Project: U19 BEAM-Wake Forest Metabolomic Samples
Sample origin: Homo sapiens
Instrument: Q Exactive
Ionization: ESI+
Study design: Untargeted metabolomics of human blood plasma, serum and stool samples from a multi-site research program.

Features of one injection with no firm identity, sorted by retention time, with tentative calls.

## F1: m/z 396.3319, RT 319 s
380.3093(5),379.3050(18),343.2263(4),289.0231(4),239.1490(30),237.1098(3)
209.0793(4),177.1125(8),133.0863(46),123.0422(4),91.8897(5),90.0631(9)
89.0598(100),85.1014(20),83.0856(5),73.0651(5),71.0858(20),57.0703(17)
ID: Tentatively 2-[2-[2-[2-(2-decoxyethoxy)ethoxy]ethoxy]ethoxy]ethanol, CCCCCCCCCCOCCOCCOCCOCCOCCO or a related isomer (C20H42O6, [M+NH4]+). Likely class: Organooxygen compounds. Confidence 0.51.
Peak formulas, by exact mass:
m/z 379.3050 C20H43O6+
m/z 239.1490 C10H23O6+
m/z 177.1125 C8H17O4+
m/z 133.0863 C6H13O3+
m/z 89.0598 C4H9O2+
m/z 85.1014 C6H13+
m/z 83.0856 C6H11+
m/z 73.0651 C4H9O+
m/z 71.0858 C5H11+
m/z 57.0703 C4H9+
Possible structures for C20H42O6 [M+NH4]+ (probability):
2-[2-[2-[2-(2-decoxyethoxy)ethoxy]ethoxy]ethoxy]ethanol, CCCCCCCCCCOCCOCCOCCOCCOCCO: 0.51
CCCCC(C)CCCCOCCOCCOCCOCCOCCO: 0.06
CCCCCCC(C)CCOCCOCCOCCOCCOCCO: 0.05
CC(C)CCCCCCCOCCOCCOCCOCCOCCO: 0.04
CCCCCC(C)CCCOCCOCCOCCOCCOCCO: 0.04
something else: 0.30

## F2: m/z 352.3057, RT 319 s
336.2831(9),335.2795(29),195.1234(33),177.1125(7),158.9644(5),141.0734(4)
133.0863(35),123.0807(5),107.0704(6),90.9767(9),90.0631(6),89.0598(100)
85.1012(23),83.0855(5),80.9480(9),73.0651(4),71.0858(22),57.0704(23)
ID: Tentatively 2-[2-[2-(2-decoxyethoxy)ethoxy]ethoxy]ethanol, CCCCCCCCCCOCCOCCOCCOCCO or a related isomer (C18H38O5, [M+NH4]+). Likely class: Organooxygen compounds. Confidence 0.61.
Peak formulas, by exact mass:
m/z 335.2795 C18H39O5+
m/z 195.1234 C8H19O5+
m/z 123.0807 C8H11O+
m/z 107.0704 C4H11O3+
m/z 85.1012 C6H13+
m/z 83.0855 C6H11+
m/z 73.0651 C4H9O+
m/z 71.0858 C5H11+
m/z 57.0704 C4H9+
Possible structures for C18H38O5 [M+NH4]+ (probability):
2-[2-[2-(2-decoxyethoxy)ethoxy]ethoxy]ethanol, CCCCCCCCCCOCCOCCOCCOCCO: 0.61
2-[2-[2-[2-(8-methylnonoxy)ethoxy]ethoxy]ethoxy]ethanol, CC(C)CCCCCCCOCCOCCOCCOCCO: 0.07
something else: 0.32

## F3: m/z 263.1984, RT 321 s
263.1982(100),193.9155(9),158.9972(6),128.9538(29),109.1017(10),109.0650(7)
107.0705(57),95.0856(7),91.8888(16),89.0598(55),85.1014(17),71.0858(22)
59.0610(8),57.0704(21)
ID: Likely formula C15H28O2 ([M+Na]+, ion C15H28NaO2+). This ion alone may not settle the call. Confidence 0.82.
Peak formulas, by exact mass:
m/z 263.1982 C15H28NaO2+ (precursor)
m/z 109.1017 C8H13+
m/z 109.0650 C7H9O+
m/z 95.0856 C7H11+
m/z 85.1014 C6H13+
m/z 71.0858 C5H11+
m/z 57.0704 C4H9+

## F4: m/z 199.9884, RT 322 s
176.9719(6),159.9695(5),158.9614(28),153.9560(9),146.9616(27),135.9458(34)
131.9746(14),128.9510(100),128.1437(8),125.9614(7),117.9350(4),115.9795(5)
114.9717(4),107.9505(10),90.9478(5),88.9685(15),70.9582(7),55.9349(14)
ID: Likely inorganic or metal-containing ion. Confidence 0.80.

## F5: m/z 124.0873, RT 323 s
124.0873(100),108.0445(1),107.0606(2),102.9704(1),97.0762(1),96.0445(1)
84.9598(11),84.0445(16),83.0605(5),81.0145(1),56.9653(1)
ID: Best ion formula, uncertain: C6H10N3+. The call may need more than this one scan.

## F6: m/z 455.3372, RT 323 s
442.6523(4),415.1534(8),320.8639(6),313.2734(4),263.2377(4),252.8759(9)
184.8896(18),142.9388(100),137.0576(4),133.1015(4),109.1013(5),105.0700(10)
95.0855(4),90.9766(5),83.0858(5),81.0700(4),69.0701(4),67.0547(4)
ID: Best ion formula, uncertain: C26H47O6+. This ion alone may not settle the call. Much of the strong signal is not assigned to this ion.

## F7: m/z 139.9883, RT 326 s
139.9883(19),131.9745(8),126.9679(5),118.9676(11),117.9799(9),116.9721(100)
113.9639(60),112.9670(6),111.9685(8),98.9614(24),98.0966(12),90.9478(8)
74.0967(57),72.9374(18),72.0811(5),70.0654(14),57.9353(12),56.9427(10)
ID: Likely inorganic or metal-containing ion. Confidence 0.80.

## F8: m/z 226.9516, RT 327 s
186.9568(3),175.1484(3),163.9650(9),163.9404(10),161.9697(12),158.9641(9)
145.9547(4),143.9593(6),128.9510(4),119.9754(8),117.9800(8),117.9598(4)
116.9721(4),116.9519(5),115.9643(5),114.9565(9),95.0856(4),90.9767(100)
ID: Likely inorganic or metal-containing ion. Confidence 0.65.

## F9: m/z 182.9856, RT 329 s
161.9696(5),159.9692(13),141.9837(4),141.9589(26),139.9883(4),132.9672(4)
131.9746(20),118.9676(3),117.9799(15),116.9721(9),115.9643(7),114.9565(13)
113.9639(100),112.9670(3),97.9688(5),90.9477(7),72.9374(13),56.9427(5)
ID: Likely inorganic or metal-containing ion. Confidence 0.80.

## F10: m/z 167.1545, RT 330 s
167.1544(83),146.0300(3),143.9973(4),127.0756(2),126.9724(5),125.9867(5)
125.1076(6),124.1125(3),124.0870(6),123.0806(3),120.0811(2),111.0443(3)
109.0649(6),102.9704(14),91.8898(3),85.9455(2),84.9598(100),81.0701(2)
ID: Best ion formula, uncertain: C10H19N2+. The call may need more than this one scan. Much of the strong signal is not assigned to this ion.

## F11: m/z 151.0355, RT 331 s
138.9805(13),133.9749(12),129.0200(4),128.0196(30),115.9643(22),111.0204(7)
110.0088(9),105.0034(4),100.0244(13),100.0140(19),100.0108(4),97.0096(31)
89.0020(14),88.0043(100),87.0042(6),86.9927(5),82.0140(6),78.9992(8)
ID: Likely magnesium adduct ion: MgC5H7N2O2+. This scan alone may not settle the call. Confidence 0.77.

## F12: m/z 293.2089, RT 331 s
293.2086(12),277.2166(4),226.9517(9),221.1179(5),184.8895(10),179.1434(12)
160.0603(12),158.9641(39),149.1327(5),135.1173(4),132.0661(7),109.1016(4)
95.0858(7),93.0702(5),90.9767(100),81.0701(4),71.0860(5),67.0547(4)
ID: By mass alone: 132.0661 C5H10NO3+, 95.0858 C7H11+, 71.0860 C5H11+.

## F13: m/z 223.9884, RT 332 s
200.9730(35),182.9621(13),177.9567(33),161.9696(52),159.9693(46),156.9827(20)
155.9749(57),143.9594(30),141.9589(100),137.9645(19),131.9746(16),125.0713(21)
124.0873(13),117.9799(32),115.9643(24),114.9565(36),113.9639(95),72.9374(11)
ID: Likely inorganic or metal-containing ion. Confidence 0.80.

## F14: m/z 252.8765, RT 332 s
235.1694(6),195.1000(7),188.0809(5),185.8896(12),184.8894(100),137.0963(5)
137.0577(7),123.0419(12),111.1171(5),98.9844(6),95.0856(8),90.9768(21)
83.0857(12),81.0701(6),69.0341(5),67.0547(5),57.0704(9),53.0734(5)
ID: Likely inorganic or metal-containing ion. Confidence 0.80.

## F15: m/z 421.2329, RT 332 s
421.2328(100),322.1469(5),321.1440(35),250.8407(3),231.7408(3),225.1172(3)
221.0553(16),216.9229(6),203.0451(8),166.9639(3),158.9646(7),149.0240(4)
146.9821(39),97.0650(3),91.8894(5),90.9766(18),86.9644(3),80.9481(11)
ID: Likely Tri(butoxyethyl)phosphate, CCCCOCCOP(=O)(OCCOCCCC)OCCOCCCC (C18H39O7P, [M+Na]+). Likely class: Organic phosphoric acids and derivatives. This scan alone may not settle the call. Confidence 0.82.
Peak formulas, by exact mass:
m/z 421.2328 C18H39NaO7P+ (precursor)
m/z 321.1440 C12H27NaO6P+
m/z 221.0553 C6H15NaO5P+
m/z 203.0451 C6H13NaO4P+
m/z 146.9821 C2H5NaO4P+
m/z 97.0650 C6H9O+
Possible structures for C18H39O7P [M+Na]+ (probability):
Tri(butoxyethyl)phosphate, CCCCOCCOP(=O)(OCCOCCCC)OCCOCCCC: 0.82
something else: 0.18

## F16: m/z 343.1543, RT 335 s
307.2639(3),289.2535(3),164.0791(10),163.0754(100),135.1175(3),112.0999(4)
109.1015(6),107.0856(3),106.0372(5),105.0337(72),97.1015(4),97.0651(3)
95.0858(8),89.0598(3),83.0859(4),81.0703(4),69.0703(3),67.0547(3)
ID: Tentatively Di(propylene glycol) dibenzoate, CC(COCC(C)OC(=O)c1ccccc1)OC(=O)c1ccccc1 (C20H22O5, [M+H]+). Likely class: Benzene and substituted derivatives. Confidence 0.59.
Peak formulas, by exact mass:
m/z 163.0754 C10H11O2+
m/z 109.1015 C8H13+
m/z 105.0337 C7H5O+
m/z 95.0858 C7H11+
Possible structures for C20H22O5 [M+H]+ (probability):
Di(propylene glycol) dibenzoate, CC(COCC(C)OC(=O)c1ccccc1)OC(=O)c1ccccc1: 0.59
2-(2-benzoyloxypropoxy)propyl benzoate, CC(COC(=O)c1ccccc1)OCC(C)OC(=O)c1ccccc1: 0.11
3-(3-benzoyloxypropoxy)propyl benzoate, O=C(OCCCOCCCOC(=O)c1ccccc1)c1ccccc1: 0.10
2-(1-benzoyloxypropan-2-yloxy)propyl benzoate, CC(COC(=O)c1ccccc1)OC(C)COC(=O)c1ccccc1: 0.09
something else: 0.11

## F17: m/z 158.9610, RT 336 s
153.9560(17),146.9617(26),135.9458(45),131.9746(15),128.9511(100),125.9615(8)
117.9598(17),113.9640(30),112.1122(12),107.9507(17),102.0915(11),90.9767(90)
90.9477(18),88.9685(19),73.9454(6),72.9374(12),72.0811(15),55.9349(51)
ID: Likely inorganic or metal-containing ion. Confidence 0.80.

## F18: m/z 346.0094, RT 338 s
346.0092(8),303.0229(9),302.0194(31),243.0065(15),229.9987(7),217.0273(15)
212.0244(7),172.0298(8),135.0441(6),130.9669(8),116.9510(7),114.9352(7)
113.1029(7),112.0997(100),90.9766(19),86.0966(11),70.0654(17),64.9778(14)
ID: Likely iron adduct ion: FeC10H14N2O8+. Confidence 0.71.

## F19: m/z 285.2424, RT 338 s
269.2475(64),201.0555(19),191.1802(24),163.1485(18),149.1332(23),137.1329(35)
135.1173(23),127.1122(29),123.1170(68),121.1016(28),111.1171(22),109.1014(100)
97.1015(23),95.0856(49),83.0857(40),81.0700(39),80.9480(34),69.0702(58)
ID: Best ion formula, uncertain: C17H33O3+. Confidence 0.87.
Peak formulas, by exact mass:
m/z 191.1802 C14H23+
m/z 149.1332 C11H17+
m/z 137.1329 C10H17+
m/z 135.1173 C10H15+
m/z 127.1122 C8H15O+
m/z 123.1170 C9H15+
m/z 121.1016 C9H13+
m/z 111.1171 C8H15+
m/z 109.1014 C8H13+
m/z 97.1015 C7H13+
m/z 95.0856 C7H11+
m/z 83.0857 C6H11+
m/z 81.0700 C6H9+
m/z 69.0702 C5H9+

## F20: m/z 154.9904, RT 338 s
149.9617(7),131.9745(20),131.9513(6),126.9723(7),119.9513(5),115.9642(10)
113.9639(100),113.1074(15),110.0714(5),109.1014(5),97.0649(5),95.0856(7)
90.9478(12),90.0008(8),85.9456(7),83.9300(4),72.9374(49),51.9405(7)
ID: Likely iron adduct ion: FeC4H7N2O+. Confidence 0.94.

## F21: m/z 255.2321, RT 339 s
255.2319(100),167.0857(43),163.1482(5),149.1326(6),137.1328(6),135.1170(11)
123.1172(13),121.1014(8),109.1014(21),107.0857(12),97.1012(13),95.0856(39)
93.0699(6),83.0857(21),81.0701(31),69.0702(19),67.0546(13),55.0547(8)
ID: Composition C16H31O2+; not identified further. Confidence 1.00.
Peak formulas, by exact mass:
m/z 255.2319 C16H31O2+ (precursor)
m/z 137.1328 C10H17+
m/z 135.1170 C10H15+
m/z 123.1172 C9H15+
m/z 121.1014 C9H13+
m/z 109.1014 C8H13+
m/z 107.0857 C8H11+
m/z 97.1012 C7H13+
m/z 95.0856 C7H11+
m/z 93.0699 C7H9+
m/z 83.0857 C6H11+
m/z 81.0701 C6H9+
m/z 69.0702 C5H9+
m/z 67.0546 C5H7+
m/z 55.0547 C4H7+

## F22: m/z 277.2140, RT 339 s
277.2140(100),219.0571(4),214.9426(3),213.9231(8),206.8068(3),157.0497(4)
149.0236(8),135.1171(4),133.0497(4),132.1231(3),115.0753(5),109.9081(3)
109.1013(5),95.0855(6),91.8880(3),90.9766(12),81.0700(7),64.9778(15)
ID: Composition C16H30NaO2+; not identified further. This ion alone may not settle the call.

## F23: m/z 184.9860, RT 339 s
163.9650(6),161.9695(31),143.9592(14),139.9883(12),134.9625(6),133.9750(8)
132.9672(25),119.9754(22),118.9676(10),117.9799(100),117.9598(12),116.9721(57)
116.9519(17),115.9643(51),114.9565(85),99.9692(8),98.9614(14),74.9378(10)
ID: Likely inorganic or metal-containing ion. Confidence 0.80.

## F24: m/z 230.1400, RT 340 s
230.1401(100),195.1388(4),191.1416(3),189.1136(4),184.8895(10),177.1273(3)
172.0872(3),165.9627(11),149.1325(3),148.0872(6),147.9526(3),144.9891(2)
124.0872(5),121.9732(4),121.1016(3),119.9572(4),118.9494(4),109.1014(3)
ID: Best ion formula, uncertain: C12H16N5+. This scan alone may not settle the call.

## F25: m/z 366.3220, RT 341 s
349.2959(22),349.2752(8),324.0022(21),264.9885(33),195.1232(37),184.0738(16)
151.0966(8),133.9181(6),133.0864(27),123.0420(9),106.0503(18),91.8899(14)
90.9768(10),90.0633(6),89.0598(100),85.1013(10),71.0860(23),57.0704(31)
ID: Tentatively 2-[2-[2-(2-undecoxyethoxy)ethoxy]ethoxy]ethanol, CCCCCCCCCCCOCCOCCOCCOCCO or a related isomer (C19H40O5, [M+NH4]+). Likely class: Organooxygen compounds. Confidence 0.60.
Peak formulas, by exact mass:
m/z 349.2959 C19H41O5+
m/z 195.1232 C8H19O5+
m/z 151.0966 C6H15O4+
m/z 85.1013 C6H13+
m/z 71.0860 C5H11+
m/z 57.0704 C4H9+
Possible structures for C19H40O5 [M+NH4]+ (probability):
2-[2-[2-(2-undecoxyethoxy)ethoxy]ethoxy]ethanol, CCCCCCCCCCCOCCOCCOCCOCCO: 0.60
2-[2-[2-[2-(4-methyldecoxy)ethoxy]ethoxy]ethoxy]ethanol, CCCCCCC(C)CCCOCCOCCOCCOCCO: 0.03
something else: 0.37
